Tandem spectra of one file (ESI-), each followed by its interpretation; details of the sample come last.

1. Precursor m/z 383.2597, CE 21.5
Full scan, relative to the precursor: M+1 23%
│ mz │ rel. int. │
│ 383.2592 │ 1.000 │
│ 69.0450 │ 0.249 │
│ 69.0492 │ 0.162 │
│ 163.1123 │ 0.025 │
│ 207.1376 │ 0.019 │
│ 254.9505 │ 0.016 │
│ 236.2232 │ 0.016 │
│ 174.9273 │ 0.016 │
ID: Tentative composition C25H35O3-. This scan alone may not settle the call. Observed at 16.3 min.

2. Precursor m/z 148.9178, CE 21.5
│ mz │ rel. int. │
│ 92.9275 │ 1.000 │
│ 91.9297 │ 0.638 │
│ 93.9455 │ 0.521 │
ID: Reads as inorganic or metal-containing ion. This scan alone may not settle the call. Confidence 0.78. The spectrum may be mixed. Observed at 16.3 min.

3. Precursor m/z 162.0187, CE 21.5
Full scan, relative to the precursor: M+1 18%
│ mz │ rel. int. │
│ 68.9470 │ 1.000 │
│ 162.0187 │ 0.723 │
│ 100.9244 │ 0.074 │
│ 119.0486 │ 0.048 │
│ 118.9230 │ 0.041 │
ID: Reads as inorganic or metal-containing ion. This scan alone may not settle the call. Confidence 0.78. Observed at 16.3 min.

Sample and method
Species: Solanum lycopersicum
Mass spectrometer: Thermo Q Exactive Plus Orbitrap
Material: roots
Treatment: hypoxia (48 h waterlogging)
Extract: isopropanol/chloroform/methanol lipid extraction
Method: C30 reversed phase, negative mode
Strain: Moneymaker
Run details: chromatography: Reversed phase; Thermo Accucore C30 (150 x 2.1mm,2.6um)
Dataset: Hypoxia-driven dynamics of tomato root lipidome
